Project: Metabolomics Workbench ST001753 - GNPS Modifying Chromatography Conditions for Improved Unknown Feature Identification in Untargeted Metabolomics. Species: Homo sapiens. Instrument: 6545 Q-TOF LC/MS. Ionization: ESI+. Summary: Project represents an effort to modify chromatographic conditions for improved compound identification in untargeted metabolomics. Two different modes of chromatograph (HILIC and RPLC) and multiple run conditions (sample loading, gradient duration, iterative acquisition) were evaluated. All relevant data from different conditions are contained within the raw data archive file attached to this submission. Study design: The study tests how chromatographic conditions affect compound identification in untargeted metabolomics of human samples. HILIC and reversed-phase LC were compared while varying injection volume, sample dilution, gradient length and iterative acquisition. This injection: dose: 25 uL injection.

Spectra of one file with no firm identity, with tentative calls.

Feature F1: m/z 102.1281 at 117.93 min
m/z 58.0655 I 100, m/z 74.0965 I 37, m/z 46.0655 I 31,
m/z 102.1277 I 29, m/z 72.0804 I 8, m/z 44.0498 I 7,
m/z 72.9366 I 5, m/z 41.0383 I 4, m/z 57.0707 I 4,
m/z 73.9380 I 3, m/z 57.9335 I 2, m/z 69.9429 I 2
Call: [M+H]+ of C6H15N, probably Triethylamine, CCN(CC)CC. Confidence 0.80.
Peaks: 102.1277: precursor | 74.0965: C4H12N+ | 72.0804: C4H10N+ | 58.0655: C3H8N+ | 46.0655: C2H8N+ | 44.0498: C2H6N+
Structure candidates for C6H15N [M+H]+, most likely first: Triethylamine, CCN(CC)CC 0.80 | something else 0.20

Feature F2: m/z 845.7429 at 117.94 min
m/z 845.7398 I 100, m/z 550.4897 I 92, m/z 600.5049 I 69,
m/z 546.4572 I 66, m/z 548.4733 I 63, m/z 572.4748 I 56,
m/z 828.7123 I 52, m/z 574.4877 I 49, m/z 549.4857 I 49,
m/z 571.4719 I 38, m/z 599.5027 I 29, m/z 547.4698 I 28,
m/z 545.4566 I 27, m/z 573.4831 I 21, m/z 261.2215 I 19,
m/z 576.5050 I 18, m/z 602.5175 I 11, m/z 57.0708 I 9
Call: Composition C53H98NO6+; not identified further. What was isolated is the M+1 isotope of that ion.

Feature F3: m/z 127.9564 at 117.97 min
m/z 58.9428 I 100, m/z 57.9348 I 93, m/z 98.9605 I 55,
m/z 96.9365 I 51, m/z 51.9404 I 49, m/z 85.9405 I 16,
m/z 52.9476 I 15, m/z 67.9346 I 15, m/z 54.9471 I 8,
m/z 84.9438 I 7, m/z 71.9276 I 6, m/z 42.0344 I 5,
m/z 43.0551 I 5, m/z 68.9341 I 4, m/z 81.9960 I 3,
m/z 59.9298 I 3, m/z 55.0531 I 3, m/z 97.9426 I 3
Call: Reads as inorganic or metal-containing ion. Confidence 0.80.

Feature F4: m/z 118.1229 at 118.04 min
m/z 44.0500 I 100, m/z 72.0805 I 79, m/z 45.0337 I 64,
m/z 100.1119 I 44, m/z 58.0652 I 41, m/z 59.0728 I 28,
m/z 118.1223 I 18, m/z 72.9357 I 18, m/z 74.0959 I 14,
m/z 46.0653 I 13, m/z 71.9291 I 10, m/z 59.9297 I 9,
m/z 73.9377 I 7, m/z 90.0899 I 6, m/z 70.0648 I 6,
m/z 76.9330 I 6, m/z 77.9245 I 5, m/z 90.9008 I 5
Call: [M+H]+ of C6H15NO, probably N,N-Diethylethanolamine, CCN(CC)CCO. Confidence 0.77.
Peaks: 118.1223: precursor | 100.1119: C6H14N+ | 74.0959: C4H12N+ | 72.0805: C4H10N+ | 70.0648: C4H8N+ | 58.0652: C3H8N+ | 46.0653: C2H8N+ | 45.0337: C2H5O+ | 44.0500: C2H6N+
Structure candidates for C6H15NO [M+H]+, most likely first: N,N-Diethylethanolamine, CCN(CC)CCO 0.77 | something else 0.23

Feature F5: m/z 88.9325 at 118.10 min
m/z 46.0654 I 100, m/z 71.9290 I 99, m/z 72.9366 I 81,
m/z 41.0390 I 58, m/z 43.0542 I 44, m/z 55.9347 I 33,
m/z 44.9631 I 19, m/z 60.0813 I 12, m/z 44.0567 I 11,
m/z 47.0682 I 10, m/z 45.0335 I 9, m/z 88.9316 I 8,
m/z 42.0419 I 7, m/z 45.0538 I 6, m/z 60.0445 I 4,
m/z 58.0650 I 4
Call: Likely iron adduct ion: FeHO2+. Confidence 0.97.

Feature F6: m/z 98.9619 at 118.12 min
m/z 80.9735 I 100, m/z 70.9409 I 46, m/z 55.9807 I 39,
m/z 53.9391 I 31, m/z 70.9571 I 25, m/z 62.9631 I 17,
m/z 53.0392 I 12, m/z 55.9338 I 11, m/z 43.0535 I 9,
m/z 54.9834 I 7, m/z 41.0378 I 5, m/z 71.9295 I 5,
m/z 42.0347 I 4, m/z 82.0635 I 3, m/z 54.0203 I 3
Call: Reads as inorganic or metal-containing ion. Confidence 0.80.

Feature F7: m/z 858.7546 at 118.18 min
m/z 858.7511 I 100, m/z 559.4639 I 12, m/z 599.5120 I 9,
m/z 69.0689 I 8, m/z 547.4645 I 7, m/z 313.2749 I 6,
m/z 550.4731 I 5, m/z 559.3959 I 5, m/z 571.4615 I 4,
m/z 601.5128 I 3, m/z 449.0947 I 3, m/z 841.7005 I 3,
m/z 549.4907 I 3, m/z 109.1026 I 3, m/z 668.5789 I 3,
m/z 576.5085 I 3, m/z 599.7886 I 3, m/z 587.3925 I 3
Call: Tentative composition C54H100NO6+.

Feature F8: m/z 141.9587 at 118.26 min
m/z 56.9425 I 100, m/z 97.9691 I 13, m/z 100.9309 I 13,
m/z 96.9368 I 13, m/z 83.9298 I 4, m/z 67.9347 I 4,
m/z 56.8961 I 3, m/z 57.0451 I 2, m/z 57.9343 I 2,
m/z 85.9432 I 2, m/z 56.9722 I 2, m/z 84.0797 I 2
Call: Reads as inorganic or metal-containing ion. Confidence 0.80.

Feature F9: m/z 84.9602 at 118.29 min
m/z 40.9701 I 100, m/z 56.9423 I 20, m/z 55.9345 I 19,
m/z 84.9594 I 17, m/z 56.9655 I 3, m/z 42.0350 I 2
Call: Reads as inorganic or metal-containing ion. Confidence 0.80.

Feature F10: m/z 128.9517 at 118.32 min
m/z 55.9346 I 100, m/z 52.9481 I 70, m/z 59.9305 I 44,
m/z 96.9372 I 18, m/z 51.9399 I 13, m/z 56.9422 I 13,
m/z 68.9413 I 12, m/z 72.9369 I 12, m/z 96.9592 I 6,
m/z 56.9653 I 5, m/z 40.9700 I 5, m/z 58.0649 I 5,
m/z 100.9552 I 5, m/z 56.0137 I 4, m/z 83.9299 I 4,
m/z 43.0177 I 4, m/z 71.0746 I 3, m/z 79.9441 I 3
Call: Reads as inorganic or metal-containing ion. Confidence 0.80.

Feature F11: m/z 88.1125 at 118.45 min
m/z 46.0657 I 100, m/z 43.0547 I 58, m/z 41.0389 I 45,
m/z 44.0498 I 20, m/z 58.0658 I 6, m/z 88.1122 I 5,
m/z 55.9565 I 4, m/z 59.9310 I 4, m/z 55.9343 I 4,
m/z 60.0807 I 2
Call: Likely formula C5H13N ([M+H]+, ion C5H14N+). Confidence 0.89.
Peaks: 88.1122: precursor | 58.0658: C3H8N+ | 46.0657: C2H8N+ | 44.0498: C2H6N+ | 43.0547: C3H7+ | 41.0389: C3H5+
Structure candidates for C5H13N [M+H]+, most likely first: N-ethylpropan-1-amine, CCCNCC 0.16 | N,N-dimethylpropan-1-amine, CCCN(C)C 0.08 | N-ethylpropan-2-amine, CCNC(C)C 0.04 | methanidyl-methyl-propan-2-ylazanium, [CH2-][NH+](C)C(C)C 0.03 | something else 0.69

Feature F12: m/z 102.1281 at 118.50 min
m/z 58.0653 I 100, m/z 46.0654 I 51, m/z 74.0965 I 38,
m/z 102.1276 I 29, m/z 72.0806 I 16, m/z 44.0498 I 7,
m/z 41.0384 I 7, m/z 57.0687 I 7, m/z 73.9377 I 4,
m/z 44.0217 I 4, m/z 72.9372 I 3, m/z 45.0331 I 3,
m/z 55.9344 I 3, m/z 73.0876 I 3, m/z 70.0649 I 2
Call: [M+H]+ of C6H15N, probably Triethylamine, CCN(CC)CC. Class: Organonitrogen compounds. Confidence 0.80.
Peaks: 102.1276: precursor | 74.0965: C4H12N+ | 72.0806: C4H10N+ | 58.0653: C3H8N+ | 46.0654: C2H8N+ | 44.0498: C2H6N+ | 41.0384: C3H5+
Structure candidates for C6H15N [M+H]+, most likely first: Triethylamine, CCN(CC)CC 0.80 | something else 0.20

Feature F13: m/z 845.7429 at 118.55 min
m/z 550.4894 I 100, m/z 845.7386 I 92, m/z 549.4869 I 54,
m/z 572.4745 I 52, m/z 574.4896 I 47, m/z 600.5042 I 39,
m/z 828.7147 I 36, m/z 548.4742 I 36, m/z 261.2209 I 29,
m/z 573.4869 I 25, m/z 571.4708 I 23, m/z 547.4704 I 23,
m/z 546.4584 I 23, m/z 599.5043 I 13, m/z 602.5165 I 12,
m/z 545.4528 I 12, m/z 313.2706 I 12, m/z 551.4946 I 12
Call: Losses from the precursor: NH3 to 828.7147. No formula scored well. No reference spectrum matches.

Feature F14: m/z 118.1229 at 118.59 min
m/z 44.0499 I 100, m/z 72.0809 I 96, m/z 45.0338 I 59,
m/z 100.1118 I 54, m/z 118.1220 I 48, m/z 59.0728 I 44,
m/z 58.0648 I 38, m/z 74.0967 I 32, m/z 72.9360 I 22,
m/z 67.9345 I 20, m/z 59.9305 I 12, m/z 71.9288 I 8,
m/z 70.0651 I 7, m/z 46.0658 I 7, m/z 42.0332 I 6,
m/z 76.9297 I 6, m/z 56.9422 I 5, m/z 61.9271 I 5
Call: [M+H]+ of C6H15NO, probably N,N-Diethylethanolamine, CCN(CC)CCO. Confidence 0.77.
Peaks: 118.1220: precursor | 100.1118: C6H14N+ | 74.0967: C4H12N+ | 72.0809: C4H10N+ | 70.0651: C4H8N+ | 58.0648: C3H8N+ | 46.0658: C2H8N+ | 45.0338: C2H5O+ | 44.0499: C2H6N+ | 42.0332: C2H4N+
Structure candidates for C6H15NO [M+H]+, most likely first: N,N-Diethylethanolamine, CCN(CC)CCO 0.77 | something else 0.23

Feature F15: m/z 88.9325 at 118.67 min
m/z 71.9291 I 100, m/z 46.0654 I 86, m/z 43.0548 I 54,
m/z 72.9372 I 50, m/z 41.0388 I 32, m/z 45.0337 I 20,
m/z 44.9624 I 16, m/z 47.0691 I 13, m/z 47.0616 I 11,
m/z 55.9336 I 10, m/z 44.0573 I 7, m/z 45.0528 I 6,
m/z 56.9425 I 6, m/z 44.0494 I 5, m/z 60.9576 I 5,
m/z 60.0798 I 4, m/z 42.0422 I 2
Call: Likely iron adduct ion: FeHO2+. Confidence 0.97.

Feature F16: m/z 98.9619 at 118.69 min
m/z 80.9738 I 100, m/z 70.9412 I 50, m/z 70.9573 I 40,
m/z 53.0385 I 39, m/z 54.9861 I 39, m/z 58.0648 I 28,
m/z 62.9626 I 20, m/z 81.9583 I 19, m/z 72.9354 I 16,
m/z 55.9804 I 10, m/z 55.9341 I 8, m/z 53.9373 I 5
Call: Reads as inorganic or metal-containing ion. Confidence 0.80.

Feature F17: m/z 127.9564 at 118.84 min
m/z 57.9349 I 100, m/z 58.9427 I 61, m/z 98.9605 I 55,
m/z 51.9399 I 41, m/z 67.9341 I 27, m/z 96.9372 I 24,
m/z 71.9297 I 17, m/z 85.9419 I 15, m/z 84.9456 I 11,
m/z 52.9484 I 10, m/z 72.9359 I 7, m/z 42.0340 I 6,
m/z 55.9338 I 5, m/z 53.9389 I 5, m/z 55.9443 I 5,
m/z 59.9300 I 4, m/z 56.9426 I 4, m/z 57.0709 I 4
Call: Reads as inorganic or metal-containing ion. Confidence 0.80.

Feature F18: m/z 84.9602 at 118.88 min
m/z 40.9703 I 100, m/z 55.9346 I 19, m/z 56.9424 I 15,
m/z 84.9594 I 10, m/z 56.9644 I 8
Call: Reads as inorganic or metal-containing ion. Confidence 0.80.

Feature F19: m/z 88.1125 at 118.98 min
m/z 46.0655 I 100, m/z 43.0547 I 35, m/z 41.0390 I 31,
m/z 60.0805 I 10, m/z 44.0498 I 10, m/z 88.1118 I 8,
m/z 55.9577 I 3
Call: Likely formula C5H13N ([M+H]+, ion C5H14N+). Confidence 0.89.
Peaks: 88.1118: precursor | 60.0805: C3H10N+ | 46.0655: C2H8N+ | 44.0498: C2H6N+ | 43.0547: C3H7+ | 41.0390: C3H5+
Structure candidates for C5H13N [M+H]+, most likely first: N-ethylpropan-1-amine, CCCNCC 0.16 | N,N-dimethylpropan-1-amine, CCCN(C)C 0.08 | N-ethylpropan-2-amine, CCNC(C)C 0.04 | methanidyl-methyl-propan-2-ylazanium, [CH2-][NH+](C)C(C)C 0.03 | something else 0.69

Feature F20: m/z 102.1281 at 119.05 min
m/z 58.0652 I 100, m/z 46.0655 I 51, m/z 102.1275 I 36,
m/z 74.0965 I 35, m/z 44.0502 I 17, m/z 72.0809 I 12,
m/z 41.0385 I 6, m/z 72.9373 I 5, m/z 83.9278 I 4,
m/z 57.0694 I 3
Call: [M+H]+ of C6H15N, probably Triethylamine, CCN(CC)CC. Confidence 0.80.
Peaks: 102.1275: precursor | 74.0965: C4H12N+ | 72.0809: C4H10N+ | 58.0652: C3H8N+ | 46.0655: C2H8N+ | 44.0502: C2H6N+ | 41.0385: C3H5+
Structure candidates for C6H15N [M+H]+, most likely first: Triethylamine, CCN(CC)CC 0.80 | something else 0.20

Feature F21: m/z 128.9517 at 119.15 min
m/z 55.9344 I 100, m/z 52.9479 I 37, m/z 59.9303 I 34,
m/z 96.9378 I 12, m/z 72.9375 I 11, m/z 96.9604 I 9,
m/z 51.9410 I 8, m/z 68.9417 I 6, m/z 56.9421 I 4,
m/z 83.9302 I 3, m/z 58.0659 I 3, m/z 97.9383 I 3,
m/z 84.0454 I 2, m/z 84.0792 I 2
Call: Reads as inorganic or metal-containing ion. Confidence 0.80.

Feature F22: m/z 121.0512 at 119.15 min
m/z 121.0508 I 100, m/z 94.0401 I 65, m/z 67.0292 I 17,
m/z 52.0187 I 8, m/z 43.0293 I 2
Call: [M+H]+ of C5H4N4, probably Purine, c1ncc2nc[nH]c2n1. Confidence 0.86.
Peaks: 121.0508: precursor | 94.0401: C4H4N3+ | 67.0292: C3H3N2+ | 52.0187: C3H2N+
Structure candidates for C5H4N4 [M+H]+, most likely first: Purine, c1ncc2nc[nH]c2n1 0.86 | something else 0.14

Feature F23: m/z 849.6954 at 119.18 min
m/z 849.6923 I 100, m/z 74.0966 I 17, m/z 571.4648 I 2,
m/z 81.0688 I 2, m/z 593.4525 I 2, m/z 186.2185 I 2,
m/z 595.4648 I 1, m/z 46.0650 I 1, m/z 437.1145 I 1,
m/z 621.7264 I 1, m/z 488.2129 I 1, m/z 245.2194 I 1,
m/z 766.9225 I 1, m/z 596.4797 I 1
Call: Tentative composition C53H94NaO6+. The call may need more than this one scan.

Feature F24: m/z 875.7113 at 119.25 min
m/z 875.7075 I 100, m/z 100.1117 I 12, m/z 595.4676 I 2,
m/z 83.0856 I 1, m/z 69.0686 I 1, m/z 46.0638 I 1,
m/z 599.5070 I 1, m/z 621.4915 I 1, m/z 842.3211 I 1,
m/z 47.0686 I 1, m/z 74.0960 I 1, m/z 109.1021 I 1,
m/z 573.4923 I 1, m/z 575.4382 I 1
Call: Composition C55H96NaO6+; not identified further. This ion alone may not settle the call.

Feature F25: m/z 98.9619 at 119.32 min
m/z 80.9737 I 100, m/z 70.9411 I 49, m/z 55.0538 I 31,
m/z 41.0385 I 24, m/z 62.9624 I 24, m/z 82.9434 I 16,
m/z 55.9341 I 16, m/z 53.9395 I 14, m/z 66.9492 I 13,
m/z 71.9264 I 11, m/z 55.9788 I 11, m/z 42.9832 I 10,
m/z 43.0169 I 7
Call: Reads as inorganic or metal-containing ion. Confidence 0.80.
